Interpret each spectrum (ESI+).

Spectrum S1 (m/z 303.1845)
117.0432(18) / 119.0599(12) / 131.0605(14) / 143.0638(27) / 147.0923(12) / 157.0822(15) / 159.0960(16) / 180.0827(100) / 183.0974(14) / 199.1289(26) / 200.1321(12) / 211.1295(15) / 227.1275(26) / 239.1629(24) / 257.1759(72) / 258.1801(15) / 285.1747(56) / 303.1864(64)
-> By mass alone: 131.0605 C8H7N2+, 119.0599 C7H7N2+. No confident formula. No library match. Elutes at 3.6 min.

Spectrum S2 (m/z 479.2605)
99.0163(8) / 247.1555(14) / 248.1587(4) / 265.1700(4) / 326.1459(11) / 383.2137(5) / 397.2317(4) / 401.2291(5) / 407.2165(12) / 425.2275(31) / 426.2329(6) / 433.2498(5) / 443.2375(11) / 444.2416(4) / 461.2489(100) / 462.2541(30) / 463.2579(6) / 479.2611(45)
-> Mass differences fit H2O to 461.2489, 2 H2O to 443.2375, 3 H2O to 425.2275. No confident formula. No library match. Elutes at 3.6 min.

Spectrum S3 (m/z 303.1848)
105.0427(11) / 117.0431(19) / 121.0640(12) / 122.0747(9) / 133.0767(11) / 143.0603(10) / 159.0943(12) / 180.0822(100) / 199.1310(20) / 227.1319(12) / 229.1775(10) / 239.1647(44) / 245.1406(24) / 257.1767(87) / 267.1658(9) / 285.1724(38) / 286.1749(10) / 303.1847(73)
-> Mass differences fit H2O to 285.1724, CH2O2 to 257.1767. By mass alone: 143.0603 C9H7N2+. No confident formula. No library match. Elutes at 3.6 min.

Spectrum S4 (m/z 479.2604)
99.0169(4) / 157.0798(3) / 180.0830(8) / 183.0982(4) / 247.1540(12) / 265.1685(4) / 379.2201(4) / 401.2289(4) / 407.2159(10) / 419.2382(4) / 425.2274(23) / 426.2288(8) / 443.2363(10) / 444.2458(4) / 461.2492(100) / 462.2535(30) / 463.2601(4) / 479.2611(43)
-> Mass differences fit H2O to 461.2492, 2 H2O to 443.2363, 3 H2O to 425.2274. Ranked ion formulas (unconfirmed): C25H39N2O5S+ (85% of fragment height). If right, neutral C25H38N2O5S, [M+H]+. If C25H39N2O5S+: fragment formulas: 461.2492 C25H37N2O4S+, 443.2363 C25H35N2O3S+, 425.2274 C25H33N2O2S+, 407.2159 C25H31N2OS+, 379.2201 C24H31N2S+, 265.1685 C18H21N2+, 247.1540 C12H23O5+. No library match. Elutes at 3.6 min.

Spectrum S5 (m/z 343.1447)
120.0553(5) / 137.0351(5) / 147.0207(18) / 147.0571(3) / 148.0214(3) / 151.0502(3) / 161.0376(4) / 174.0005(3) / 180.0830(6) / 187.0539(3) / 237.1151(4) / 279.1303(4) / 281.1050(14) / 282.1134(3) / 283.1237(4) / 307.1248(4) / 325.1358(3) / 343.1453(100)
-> By mass alone: 120.0553 C6H6N3+. No confident formula. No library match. Elutes at 3.6 min.

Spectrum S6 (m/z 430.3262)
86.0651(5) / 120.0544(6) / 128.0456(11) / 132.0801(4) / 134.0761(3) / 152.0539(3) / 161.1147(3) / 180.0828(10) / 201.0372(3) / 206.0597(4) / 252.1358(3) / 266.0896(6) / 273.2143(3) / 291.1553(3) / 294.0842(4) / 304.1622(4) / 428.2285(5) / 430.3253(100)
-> By mass alone: 132.0801 C9H10N+. No confident formula. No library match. Elutes at 3.6 min.

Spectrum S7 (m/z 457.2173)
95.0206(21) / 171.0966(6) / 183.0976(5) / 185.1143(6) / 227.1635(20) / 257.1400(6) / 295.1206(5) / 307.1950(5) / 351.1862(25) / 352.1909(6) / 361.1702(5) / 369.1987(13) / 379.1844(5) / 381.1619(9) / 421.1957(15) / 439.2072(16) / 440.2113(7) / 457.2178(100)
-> Ranked ion formulas (unconfirmed): C25H33N2O4S+ (81% of fragment height). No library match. Elutes at 3.7 min.

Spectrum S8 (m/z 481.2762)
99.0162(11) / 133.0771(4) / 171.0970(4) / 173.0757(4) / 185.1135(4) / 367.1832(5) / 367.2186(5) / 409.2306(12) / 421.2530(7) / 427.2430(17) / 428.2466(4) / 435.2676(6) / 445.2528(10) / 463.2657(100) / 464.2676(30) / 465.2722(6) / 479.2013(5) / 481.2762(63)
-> Mass differences fit 2 H2O to 445.2528, 3 H2O to 427.2430. No confident formula. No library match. Elutes at 3.7 min.

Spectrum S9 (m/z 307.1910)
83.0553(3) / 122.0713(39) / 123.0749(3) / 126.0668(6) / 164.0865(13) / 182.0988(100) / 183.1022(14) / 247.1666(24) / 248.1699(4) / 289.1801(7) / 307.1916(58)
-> Ion formula probably C18H27O4+. This spectrum alone may not be enough to confirm it. Much of the strong signal is not assigned to this ion. Elutes at 3.7 min.

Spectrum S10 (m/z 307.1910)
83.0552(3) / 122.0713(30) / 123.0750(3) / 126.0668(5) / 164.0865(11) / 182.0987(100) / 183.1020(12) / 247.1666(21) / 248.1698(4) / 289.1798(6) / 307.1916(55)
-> Ion formula probably C18H27O4+. This spectrum alone may not be enough to confirm it. Much of the strong signal is not assigned to this ion. Elutes at 3.7 min.

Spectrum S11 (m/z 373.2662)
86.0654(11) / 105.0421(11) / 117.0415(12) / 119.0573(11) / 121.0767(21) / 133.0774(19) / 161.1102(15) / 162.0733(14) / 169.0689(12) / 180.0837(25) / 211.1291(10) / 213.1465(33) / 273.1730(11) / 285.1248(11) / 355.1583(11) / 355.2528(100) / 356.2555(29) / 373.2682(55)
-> Mass differences fit H2O to 355.2528. Ranked ion formulas (unconfirmed): C18H37N4O2S+ (52% of fragment height). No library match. Elutes at 3.8 min.

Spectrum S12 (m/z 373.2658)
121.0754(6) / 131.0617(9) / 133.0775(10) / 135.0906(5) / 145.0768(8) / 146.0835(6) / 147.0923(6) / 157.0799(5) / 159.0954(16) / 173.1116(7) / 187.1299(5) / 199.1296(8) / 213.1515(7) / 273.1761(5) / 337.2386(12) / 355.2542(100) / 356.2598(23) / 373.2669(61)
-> Mass differences fit H2O to 355.2542. By mass alone: 121.0754 C7H9N2+. No confident formula. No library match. Elutes at 4.0 min.

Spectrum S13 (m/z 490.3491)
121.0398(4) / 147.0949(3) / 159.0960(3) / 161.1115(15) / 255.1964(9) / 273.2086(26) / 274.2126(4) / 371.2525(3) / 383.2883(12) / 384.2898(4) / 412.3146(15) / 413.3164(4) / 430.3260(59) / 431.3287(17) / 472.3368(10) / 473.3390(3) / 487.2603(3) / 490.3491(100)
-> Mass differences fit H2O to 472.3368, C2H4O2 to 430.3260. No confident formula. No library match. Elutes at 4.1 min.

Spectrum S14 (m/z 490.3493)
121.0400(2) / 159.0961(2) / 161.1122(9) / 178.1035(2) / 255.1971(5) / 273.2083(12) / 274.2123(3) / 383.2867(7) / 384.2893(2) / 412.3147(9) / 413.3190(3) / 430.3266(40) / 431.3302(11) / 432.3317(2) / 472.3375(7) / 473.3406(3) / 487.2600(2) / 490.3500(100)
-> Mass differences fit H2O to 472.3375, C2H4O2 to 430.3266. No confident formula. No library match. Elutes at 4.1 min.

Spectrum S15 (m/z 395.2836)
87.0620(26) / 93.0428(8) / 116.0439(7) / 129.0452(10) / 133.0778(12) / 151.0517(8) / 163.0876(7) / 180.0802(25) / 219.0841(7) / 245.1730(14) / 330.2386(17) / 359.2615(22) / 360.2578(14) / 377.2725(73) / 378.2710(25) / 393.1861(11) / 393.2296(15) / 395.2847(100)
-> Mass differences fit H2O to 377.2725, 2 H2O to 359.2615. No confident formula. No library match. Elutes at 4.1 min.

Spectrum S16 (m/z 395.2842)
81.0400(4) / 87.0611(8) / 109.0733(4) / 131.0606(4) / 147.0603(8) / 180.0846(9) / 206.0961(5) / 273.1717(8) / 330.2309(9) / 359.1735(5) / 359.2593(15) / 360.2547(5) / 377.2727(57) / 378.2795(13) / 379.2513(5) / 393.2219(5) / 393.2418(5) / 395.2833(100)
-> Mass differences fit H2O to 377.2727. By mass alone: 131.0606 C8H7N2+. Ranked ion formulas (unconfirmed): C22H40N2O2P+ (53% of fragment height). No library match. Elutes at 4.1 min.

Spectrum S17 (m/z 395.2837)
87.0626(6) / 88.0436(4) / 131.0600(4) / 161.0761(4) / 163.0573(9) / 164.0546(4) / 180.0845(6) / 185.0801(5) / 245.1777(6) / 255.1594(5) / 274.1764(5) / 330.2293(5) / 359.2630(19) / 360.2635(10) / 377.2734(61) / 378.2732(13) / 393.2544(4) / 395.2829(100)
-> By mass alone: 131.0600 C8H7N2+. Ranked ion formulas (unconfirmed): C22H40N2O2P+ (46% of fragment height); C20H43O5S+ (32% of fragment height). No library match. Elutes at 4.1 min.

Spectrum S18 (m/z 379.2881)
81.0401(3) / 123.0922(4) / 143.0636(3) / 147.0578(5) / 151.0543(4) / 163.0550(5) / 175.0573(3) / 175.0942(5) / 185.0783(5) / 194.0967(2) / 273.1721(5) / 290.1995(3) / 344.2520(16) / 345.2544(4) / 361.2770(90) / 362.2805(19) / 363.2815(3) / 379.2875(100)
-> Mass differences fit H2O to 361.2770. By mass alone: 163.0550 C13H7+. No confident formula. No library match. Elutes at 4.2 min.

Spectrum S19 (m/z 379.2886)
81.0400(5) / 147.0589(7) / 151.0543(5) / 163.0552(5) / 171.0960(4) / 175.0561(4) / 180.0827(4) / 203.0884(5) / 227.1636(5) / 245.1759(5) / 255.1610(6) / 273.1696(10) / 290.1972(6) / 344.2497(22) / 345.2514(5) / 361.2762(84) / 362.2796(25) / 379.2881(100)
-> Mass differences fit H2O to 361.2762, H2O + NH3 to 344.2497. Ranked ion formulas (unconfirmed): C20H43O4S+ (28% of fragment height). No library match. Elutes at 4.2 min.

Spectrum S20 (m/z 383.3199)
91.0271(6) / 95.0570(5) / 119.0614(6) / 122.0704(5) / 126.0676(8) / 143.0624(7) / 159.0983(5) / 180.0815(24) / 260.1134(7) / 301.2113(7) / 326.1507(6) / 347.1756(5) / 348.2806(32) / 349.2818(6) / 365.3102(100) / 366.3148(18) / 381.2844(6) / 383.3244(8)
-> Mass differences fit H2O + NH3 to 348.2806. By mass alone: 122.0704 C6H8N3+. No confident formula. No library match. Elutes at 4.3 min.

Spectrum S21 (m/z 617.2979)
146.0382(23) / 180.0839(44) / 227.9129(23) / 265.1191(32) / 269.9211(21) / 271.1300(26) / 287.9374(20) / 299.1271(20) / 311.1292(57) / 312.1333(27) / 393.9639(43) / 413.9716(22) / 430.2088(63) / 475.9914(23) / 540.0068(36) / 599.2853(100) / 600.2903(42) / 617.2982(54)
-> Mass differences fit H2O to 599.2853. No confident formula. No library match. Elutes at 4.3 min.

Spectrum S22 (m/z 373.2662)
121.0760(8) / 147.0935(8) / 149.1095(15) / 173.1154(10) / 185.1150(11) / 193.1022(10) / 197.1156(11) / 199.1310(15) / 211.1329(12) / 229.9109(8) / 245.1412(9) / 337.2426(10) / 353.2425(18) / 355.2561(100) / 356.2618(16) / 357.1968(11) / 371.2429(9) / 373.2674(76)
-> Mass differences fit 2 H2O to 337.2426. By mass alone: 121.0760 C7H9N2+. No confident formula. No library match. Elutes at 4.3 min.

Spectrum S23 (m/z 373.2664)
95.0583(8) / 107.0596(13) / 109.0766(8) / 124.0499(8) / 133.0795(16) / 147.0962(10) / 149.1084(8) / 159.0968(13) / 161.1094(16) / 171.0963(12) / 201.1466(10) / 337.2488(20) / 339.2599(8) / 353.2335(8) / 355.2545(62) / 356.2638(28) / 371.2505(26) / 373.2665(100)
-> Mass differences fit H2O to 355.2545. By mass alone: 124.0499 C5H6N3O+, 109.0766 C6H9N2+, 107.0596 C6H7N2+. No confident formula. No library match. Elutes at 4.3 min.

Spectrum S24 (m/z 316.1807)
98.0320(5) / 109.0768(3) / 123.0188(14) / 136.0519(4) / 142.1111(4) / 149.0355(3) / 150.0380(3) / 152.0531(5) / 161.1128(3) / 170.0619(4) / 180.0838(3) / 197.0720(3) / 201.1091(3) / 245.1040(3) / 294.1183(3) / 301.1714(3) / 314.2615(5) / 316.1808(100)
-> By mass alone: 109.0768 C6H9N2+. No confident formula. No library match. Elutes at 4.4 min.

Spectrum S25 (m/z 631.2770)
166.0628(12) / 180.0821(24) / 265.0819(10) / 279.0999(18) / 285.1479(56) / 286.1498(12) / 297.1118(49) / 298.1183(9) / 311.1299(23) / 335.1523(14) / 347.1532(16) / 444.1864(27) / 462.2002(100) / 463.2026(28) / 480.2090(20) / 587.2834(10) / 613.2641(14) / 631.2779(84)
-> Mass differences fit H2O to 613.2641, CO2 to 587.2834. No confident formula. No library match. Elutes at 4.4 min.

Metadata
Organism or sample type: Homo sapiens
Mass spectrometer: maXis
Run details: material: feces on swab; treatment: storage in 95% ethanol
Study: 20200205 FecalKit LCMS Evaluation
